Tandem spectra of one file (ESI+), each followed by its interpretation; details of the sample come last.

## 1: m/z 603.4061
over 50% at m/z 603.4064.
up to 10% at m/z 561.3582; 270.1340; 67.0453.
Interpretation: Ion formula probably C32H59O10+. A better scan would help confirm this. Observed at 9.5 min.

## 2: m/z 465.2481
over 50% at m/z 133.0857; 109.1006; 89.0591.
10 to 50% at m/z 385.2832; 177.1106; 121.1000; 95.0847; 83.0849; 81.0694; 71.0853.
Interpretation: By mass alone: 133.0857 C6H13O3+, 109.1006 C8H13+, 95.0847 C7H11+, 89.0591 C4H9O2+, 83.0849 C6H11+, 81.0694 C6H9+, 71.0853 C5H11+. Possible markers: 133.0857 (polyethylene glycol unit), 89.0591 (polyethylene glycol unit). Observed at 10.2 min.

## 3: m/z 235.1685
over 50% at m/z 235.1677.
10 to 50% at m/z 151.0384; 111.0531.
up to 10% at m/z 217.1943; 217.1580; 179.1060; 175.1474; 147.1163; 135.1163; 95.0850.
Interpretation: Ion C15H23O2+, likely [M+H]+ of C15H22O2; structure open. Observed at 9.4 min.

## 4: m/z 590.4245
over 50% at m/z 291.2307 [C19H31O2+]; 247.2047 [C17H27O+]; 133.0854; 89.0592.
10 to 50% at m/z 177.1115; 165.0903 [C10H13O2+]; 147.0798 [C10H11O+]; 121.0642 [C8H9O+]; 85.1007 [C6H13+]; 71.0851 [C5H11+].
Interpretation: Tentatively CCCCCCCCCc1ccc(OCCOCCOCCOCCOCCOCCOCCOCCO)cc1 or a related isomer (C31H56O9, [M+NH4]+). Class: Phenol ethers. Estimated probability 0.52. Observed at 9.9 min.
Possible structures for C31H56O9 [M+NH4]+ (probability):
  30% CCCCCCCCCc1ccc(OCCOCCOCCOCCOCCOCCOCCOCCO)cc1
  20% CCCCCCC(C)(C)c1ccc(OCCOCCOCCOCCOCCOCCOCCOCCO)cc1
  50% something else

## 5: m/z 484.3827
over 50% at m/z 133.0855 [C6H13O3+]; 89.0592 [C4H9O2+].
10 to 50% at m/z 177.1113 [C8H17O4+]; 117.0906 [C6H13O2+]; 85.1008 [C6H13+]; 73.0645 [C4H9O+]; 71.0852 [C5H11+].
up to 10% at m/z 131.1058 [C7H15O2+]; 107.0693 [C4H11O3+]; 83.0851 [C6H11+].
Interpretation: Tentatively CCCCCCCCCCOCCOCCOCCOCCOCCOCCOCCO or a related isomer (C24H50O8, [M+NH4]+). Estimated probability 0.65. Observed at 9.5 min.
Possible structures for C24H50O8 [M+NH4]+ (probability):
  65% CCCCCCCCCCOCCOCCOCCOCCOCCOCCOCCO
  35% something else

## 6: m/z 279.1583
over 50% at m/z 261.2206; 123.1164 [C9H15+]; 109.1007 [C8H13+]; 95.0851 [C7H11+]; 81.0694 [C6H9+].
10 to 50% at m/z 243.2100; 221.1892; 137.1320 [C10H17+]; 135.1164 [C10H15+]; 121.1007 [C9H13+].
Interpretation: Ion C16H23O4+, likely [M+H]+ of C16H22O4; structure open. Estimated probability 0.75. Observed at 9.8 min.

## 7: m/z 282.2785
over 50% at m/z 282.2785 [C18H36NO+ precursor].
10 to 50% at m/z 265.2520 [C18H33O+ (NH3 lost)]; 247.2415 [C18H31+ (H2O + NH3 lost)]; 149.1322 [C11H17+]; 135.1165 [C10H15+]; 128.1067 [C7H14NO+]; 114.0910 [C6H12NO+]; 111.1164 [C8H15+]; 97.1008 [C7H13+]; 83.0851 [C6H11+].
Interpretation: A weak lead: FA 18:1 amide, C18H35NO, [M+H]+. Estimated probability 0.51. Observed at 10.5 min.

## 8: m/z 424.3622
over 50% at m/z 133.0856; 89.0593.
10 to 50% at m/z 239.1483 [C10H23O6+]; 177.1110; 85.1008 [C6H13+]; 71.0852 [C5H11+].
up to 10% at m/z 407.3345 [C22H47O6+ (NH3 lost)]; 151.0959 [C6H15O4+]; 107.0699 [C4H11O3+]; 57.0704 [C4H9+].
Interpretation: Tentatively Laureth-5, CCCCCCCCCCCCOCCOCCOCCOCCOCCO or a related isomer (C22H46O6, [M+NH4]+). Estimated probability 0.68. Observed at 10.5 min.
Possible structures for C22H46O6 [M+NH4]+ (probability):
  68% Laureth-5, CCCCCCCCCCCCOCCOCCOCCOCCOCCO
  7% CCCCCC(C)CCCCCOCCOCCOCCOCCOCCO
  6% CCCCCCCCC(C)CCOCCOCCOCCOCCOCCO
  3% CCCCCCC(C)CCCCOCCOCCOCCOCCOCCO
  16% something else

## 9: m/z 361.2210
over 50% at m/z 268.2993; 185.0805 [C9H13O4+]; 129.0179 [C5H5O4+].
10 to 50% at m/z 343.2618; 269.3022; 149.1319 [C11H17+]; 135.1160 [C10H15+]; 109.1007 [C8H13+]; 95.0851 [C7H11+]; 91.0539 [C7H7+].
Interpretation: Likely Tributyl citrate, CCCCOC(=O)CC(O)(CC(=O)OCCCC)C(=O)OCCCC or a close isomer (C18H32O7, [M+H]+). Class: Carboxylic acids and derivatives. A better scan would help confirm this. Estimated probability 0.88. Observed at 9.7 min.
Possible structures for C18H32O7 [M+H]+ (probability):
  24% Tributyl citrate, CCCCOC(=O)CC(O)(CC(=O)OCCCC)C(=O)OCCCC
  3% tris(2-methylpropyl) 2-hydroxypropane-1,2,3-tricarboxylate, CC(C)COC(=O)CC(O)(CC(=O)OCC(C)C)C(=O)OCC(C)C
  73% something else

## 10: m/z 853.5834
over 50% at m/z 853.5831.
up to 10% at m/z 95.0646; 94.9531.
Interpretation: The ion is C42H86NaO15+. This ion alone may not settle the call. Observed at 9.6 min.

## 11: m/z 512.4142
over 50% at m/z 133.0854 [C6H13O3+]; 89.0592 [C4H9O2+].
10 to 50% at m/z 177.1116 [C8H17O4+]; 87.0799 [C5H11O+]; 85.1007 [C6H13+]; 71.0852 [C5H11+]; 59.0495 [C3H7O+].
up to 10% at m/z 145.1214 [C8H17O2+]; 117.0905 [C6H13O2+]; 107.0699 [C4H11O3+].
Interpretation: Tentatively Dodecylheptaglycol, CCCCCCCCCCCCOCCOCCOCCOCCOCCOCCOCCO or a related isomer (C26H54O8, [M+NH4]+). Class: Organooxygen compounds. Estimated probability 0.67. Observed at 10.1 min.
Possible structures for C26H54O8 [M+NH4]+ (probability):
  67% Dodecylheptaglycol, CCCCCCCCCCCCOCCOCCOCCOCCOCCOCCOCCO
  33% something else

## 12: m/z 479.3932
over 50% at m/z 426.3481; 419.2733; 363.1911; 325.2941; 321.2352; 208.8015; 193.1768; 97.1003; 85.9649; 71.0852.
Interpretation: The ion is C26H55O7+. A better scan would help confirm this. Observed at 10.6 min.

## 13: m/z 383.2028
over 50% at m/z 383.2026 [C18H32NaO7+ precursor].
10 to 50% at m/z 327.1401 [C14H24NaO7+ (C4H8 lost)]; 109.1007 [C8H13+].
up to 10% at m/z 281.1346 [C13H22NaO5+]; 267.1195 [C12H20NaO5+]; 173.1167 [C9H17O3+]; 155.1062 [C9H15O2+]; 137.0956 [C9H13O+]; 95.0850 [C7H11+]; 67.0538 [C5H7+].
Interpretation: Likely Tributyl citrate, CCCCOC(=O)CC(O)(CC(=O)OCCCC)C(=O)OCCCC (C18H32O7, [M+Na]+). Class: Carboxylic acids and derivatives. Estimated probability 0.78. Observed at 9.7 min.
Possible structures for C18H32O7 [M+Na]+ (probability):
  78% Tributyl citrate, CCCCOC(=O)CC(O)(CC(=O)OCCCC)C(=O)OCCCC
  6% tris(2-methylpropyl) 2-hydroxypropane-1,2,3-tricarboxylate, CC(C)COC(=O)CC(O)(CC(=O)OCC(C)C)C(=O)OCC(C)C
  16% something else

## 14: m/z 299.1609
over 50% at m/z 199.0724 [C6H16O5P+]; 101.0956 [C6H13O+]; 83.0850 [C6H11+].
10 to 50% at m/z 282.1433; 281.1882; 253.1944; 143.0101 [C2H8O5P+]; 109.1007 [C8H13+]; 95.0850 [C7H11+]; 57.0706 [C4H9+].
Interpretation: [M+H]+ of C12H27O6P; best candidate, uncertain: Bis(2-butoxyethyl) hydrogen phosphate, CCCCOCCOP(=O)(O)OCCOCCCC. Estimated probability 0.67. Observed at 9.6 min.
Possible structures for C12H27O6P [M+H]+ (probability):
  67% Bis(2-butoxyethyl) hydrogen phosphate, CCCCOCCOP(=O)(O)OCCOCCCC
  33% something else

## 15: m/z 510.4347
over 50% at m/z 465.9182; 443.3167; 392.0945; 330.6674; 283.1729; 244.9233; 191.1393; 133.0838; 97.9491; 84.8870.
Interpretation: The ion is C27H60NO7+. A better scan would help confirm this. Observed at 10.3 min.

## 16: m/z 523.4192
over 50% at m/z 71.0851 [C5H11+].
10 to 50% at m/z 117.0906 [C6H13O2+]; 97.1011 [C7H13+]; 59.0498 [C3H7O+]; 59.0468; 57.0706 [C4H9+]; 57.0678.
up to 10% at m/z 113.1326 [C8H17+]; 103.0752 [C5H11O2+]; 83.0857 [C6H11+].
Interpretation: Ion formula probably C28H59O8+. Estimated probability 0.62. Observed at 10.6 min.

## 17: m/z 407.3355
over 50% at m/z 133.0854; 89.0593.
10 to 50% at m/z 349.0636; 239.1476 [C10H23O6+]; 105.0156; 85.1009 [C6H13+]; 71.0856 [C5H11+].
up to 10% at m/z 251.1759; 233.0793; 127.9551.
Interpretation: Tentatively Laureth-5, CCCCCCCCCCCCOCCOCCOCCOCCOCCO or a related isomer (C22H46O6, [M+H]+). This ion alone may not settle the call. Estimated probability 0.54. Observed at 10.5 min.

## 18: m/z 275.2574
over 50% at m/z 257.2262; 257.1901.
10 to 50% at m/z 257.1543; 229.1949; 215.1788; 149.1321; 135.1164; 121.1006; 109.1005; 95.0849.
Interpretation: The ion is C16H35O3+. A better scan would help confirm this. Observed at 10.2 min.

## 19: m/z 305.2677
over 50% at m/z 287.2370; 137.0957 [C9H13O+]; 89.0593; 71.0851 [C5H11+].
10 to 50% at m/z 287.2067; 135.1164 [C10H15+]; 123.1163 [C9H15+]; 121.1007 [C9H13+]; 109.1008 [C8H13+]; 95.0851 [C7H11+].
Interpretation: Ion C17H37O4+, likely [M+H]+ of C17H36O4; structure open. A better scan would help confirm this. Estimated probability 0.86. Observed at 9.8 min.
Possible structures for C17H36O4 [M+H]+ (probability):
  16% 2-[2-(2-undecoxyethoxy)ethoxy]ethanol, CCCCCCCCCCCOCCOCCOCCO
  84% something else

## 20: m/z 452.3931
over 50% at m/z 133.0855; 89.0593.
10 to 50% at m/z 239.1482 [C10H23O6+]; 177.1119; 151.0959 [C6H15O4+]; 109.1006 [C8H13+]; 103.0386 [C4H7O3+]; 85.1009 [C6H13+]; 71.0851 [C5H11+].
up to 10% at m/z 434.3037.
Interpretation: Likely CCCCCCCCCCCCCCOCCOCCOCCOCCOCCO or a close isomer (C24H50O6, [M+NH4]+). Class: Organooxygen compounds. Estimated probability 0.71. Observed at 10.2 min.
Possible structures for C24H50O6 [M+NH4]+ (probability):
  71% CCCCCCCCCCCCCCOCCOCCOCCOCCOCCO
  29% something else

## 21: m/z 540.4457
over 50% at m/z 71.0851 [C5H11+].
10 to 50% at m/z 133.0856; 117.0906 [C6H13O2+]; 113.1319 [C8H17+]; 103.0749 [C5H11O2+]; 97.1008 [C7H13+]; 89.0593; 59.0495 [C3H7O+]; 57.0703 [C4H9+].
up to 10% at m/z 177.1106.
Interpretation: Tentatively CCCCCCCCCCCCOCC(C)OCC(C)OCCOCCOCCOCCOCCO or a related isomer (C28H58O8, [M+NH4]+). Class: Organooxygen compounds. Estimated probability 0.51. Observed at 10.6 min.

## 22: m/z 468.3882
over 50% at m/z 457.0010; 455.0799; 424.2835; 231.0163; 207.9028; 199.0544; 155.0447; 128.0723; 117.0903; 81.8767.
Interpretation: The ion is C24H54NO7+. A better scan would help confirm this. Observed at 10.2 min.

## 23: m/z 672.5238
over 50% at m/z 173.1530 [C10H21O2+]; 115.1112 [C7H15O+]; 59.0498 [C3H7O+].
10 to 50% at m/z 117.0906 [C6H13O2+]; 59.0468.
up to 10% at m/z 175.1329 [C9H19O3+]; 101.0960 [C6H13O+]; 97.1014 [C7H13+]; 89.0600 [C4H9O2+]; 57.0706 [C4H9+].
Interpretation: Ion C34H74NO11+, likely [M+NH4]+ of C34H70O11; structure open. Class: Organooxygen compounds. Estimated probability 0.83. Observed at 10.3 min.
Possible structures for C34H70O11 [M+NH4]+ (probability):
  23% CCCCOC(C)COC(C)COC(C)COC(C)COC(C)COC(C)COC(C)COC(C)COC(C)COC(C)CO
  15% CCCCOCC(C)OCC(C)OCC(C)OCC(C)OCC(C)OCC(C)OCC(C)OCC(C)OCC(C)OCC(C)O (in silico)
  62% something else

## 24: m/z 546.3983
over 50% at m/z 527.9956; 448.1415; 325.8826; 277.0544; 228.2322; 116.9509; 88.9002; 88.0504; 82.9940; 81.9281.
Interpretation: The ion is C29H56NO8+. A better scan would help confirm this. Observed at 9.9 min.

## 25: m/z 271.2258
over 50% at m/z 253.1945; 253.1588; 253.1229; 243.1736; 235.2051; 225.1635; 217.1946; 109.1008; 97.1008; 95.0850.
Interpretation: Ion formula probably C16H31O3+. A better scan would help confirm this. Observed at 9.4 min.

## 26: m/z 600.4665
over 50% at m/z 117.0905 [C6H13O2+]; 59.0488 [C3H7O+].
10 to 50% at m/z 175.1324 [C9H19O3+]; 159.1372 [C9H19O2+]; 101.0955 [C6H13O+].
up to 10% at m/z 233.1786; 115.0748 [C6H11O2+]; 99.0796; 83.0851 [C6H11+]; 57.0330 [C3H5O+].
Interpretation: Ion C30H66NO10+, likely [M+NH4]+ of C30H62O10; structure open. Estimated probability 0.90. Observed at 9.6 min.

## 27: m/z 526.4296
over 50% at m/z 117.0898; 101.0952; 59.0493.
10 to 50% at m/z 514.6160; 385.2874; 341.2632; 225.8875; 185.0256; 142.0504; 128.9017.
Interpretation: The ion is C27H60NO8+. A better scan would help confirm this. Observed at 10.4 min.

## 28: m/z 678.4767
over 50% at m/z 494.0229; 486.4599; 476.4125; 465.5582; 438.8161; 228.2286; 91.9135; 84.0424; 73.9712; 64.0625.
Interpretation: The ion is C35H68NO11+. A better scan would help confirm this. Observed at 9.9 min.

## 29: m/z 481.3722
over 50% at m/z 445.2710; 189.1108 [C9H17O4+]; 135.1154 [C10H15+]; 125.0954 [C8H13O+]; 109.1003 [C8H13+]; 105.0326 [C7H5O+]; 104.1063; 97.1005 [C7H13+]; 81.0695 [C6H9+]; 59.0494 [C3H7O+].
Interpretation: Ion C25H53O8+, likely [M+H]+ of C25H52O8; structure open. A better scan would help confirm this. Estimated probability 0.89. Observed at 9.5 min.
Possible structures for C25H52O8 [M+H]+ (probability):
  17% CCCCOCC(C)OCC(C)OCC(C)OCC(C)OCC(C)OCC(C)OCC(C)O
  7% CCCCOC(C)COC(C)COC(C)COC(C)COC(C)COC(C)COC(C)CO
  5% CCC(C)OCC(C)OCC(C)OCC(C)OCC(C)OCC(C)OCC(C)OCC(C)O
  4% CC(C)COC(C)COC(C)COC(C)COC(C)COC(C)COC(C)COC(C)CO
  67% something else

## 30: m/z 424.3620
over 50% at m/z 133.0855; 89.0592.
10 to 50% at m/z 239.1482 [C10H23O6+]; 177.1118; 151.0960 [C6H15O4+]; 85.1008 [C6H13+]; 71.0851 [C5H11+].
up to 10% at m/z 109.1009 [C8H13+]; 107.0698 [C4H11O3+]; 57.0701 [C4H9+].
Interpretation: Likely Laureth-5, CCCCCCCCCCCCOCCOCCOCCOCCOCCO or a close isomer (C22H46O6, [M+NH4]+). Estimated probability 0.79. Observed at 10.2 min.
Possible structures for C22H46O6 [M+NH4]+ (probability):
  79% Laureth-5, CCCCCCCCCCCCOCCOCCOCCOCCOCCO
  21% something else

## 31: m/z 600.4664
over 50% at m/z 133.0853 [C6H13O3+]; 89.0591 [C4H9O2+].
10 to 50% at m/z 177.1116 [C8H17O4+]; 73.0643 [C4H9O+].
up to 10% at m/z 131.1066 [C7H15O2+]; 131.0702 [C6H11O3+]; 117.0904 [C6H13O2+]; 107.0696 [C4H11O3+]; 87.0436 [C4H7O2+]; 71.0850 [C5H11+].
Interpretation: Likely Polidocanol, CCCCCCCCCCCCOCCOCCOCCOCCOCCOCCOCCOCCOCCO or a close isomer (C30H62O10, [M+NH4]+). Class: Organooxygen compounds. Estimated probability 0.85. Observed at 10.0 min.
Possible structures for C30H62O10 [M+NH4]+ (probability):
  85% Polidocanol, CCCCCCCCCCCCOCCOCCOCCOCCOCCOCCOCCOCCOCCO
  15% something else

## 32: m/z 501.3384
over 50% at m/z 501.3387 [C25H50NaO8+ precursor].
up to 10% at m/z 483.3272 [C25H48NaO7+ (H2O lost)]; 443.3294; 421.2250; 137.1322 [C10H17+]; 123.1167 [C9H15+]; 121.1012 [C9H13+]; 109.1011 [C8H13+]; 95.0855 [C7H11+]; 81.0701 [C6H9+].
Interpretation: Ion formula probably C25H50NaO8+. A better scan would help confirm this. Estimated probability 0.89. Observed at 10.3 min.
Possible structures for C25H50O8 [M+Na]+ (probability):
  11% CCCCCCCCCCCCCOCCOCCOCCOCCOCCOCC(=O)O
  89% something else

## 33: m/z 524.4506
over 50% at m/z 283.1734 [C12H27O7+]; 133.0856; 89.0593.
10 to 50% at m/z 248.3093; 195.1216 [C8H19O5+]; 190.1308; 177.1115; 117.0905 [C6H13O2+]; 71.0853 [C5H11+]; 57.0704 [C4H9+].
Interpretation: Ion C28H62NO7+, likely [M+NH4]+ of C28H58O7; structure open. Estimated probability 0.89. Observed at 10.6 min.
Possible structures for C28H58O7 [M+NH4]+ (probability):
  26% CCCCCCCCCCCCCCCCOCCOCCOCCOCCOCCOCCO
  4% CCCCCCCCCCCCCCC(C)OCCOCCOCCOCCOCCOCCO (in silico)
  70% something else

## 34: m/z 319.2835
over 50% at m/z 301.2516; 89.0592.
10 to 50% at m/z 301.2155; 151.0960 [C6H15O4+]; 149.1320 [C11H17+]; 135.1162 [C10H15+]; 123.1164 [C9H15+]; 109.1008 [C8H13+]; 95.0851 [C7H11+]; 71.0851 [C5H11+].
Interpretation: Tentatively Triethylene Glycol Monododecyl Ether, CCCCCCCCCCCCOCCOCCOCCO or a related isomer (C18H38O4, [M+H]+). Estimated probability 0.52. Observed at 10.2 min.

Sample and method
Source given for the study: environmental samples
Instrument: LTQ Orbitrap Elite
Study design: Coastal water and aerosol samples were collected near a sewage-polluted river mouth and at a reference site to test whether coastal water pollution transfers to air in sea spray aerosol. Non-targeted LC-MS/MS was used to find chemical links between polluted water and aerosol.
Run details: material: sea spray aerosol on filter
Study: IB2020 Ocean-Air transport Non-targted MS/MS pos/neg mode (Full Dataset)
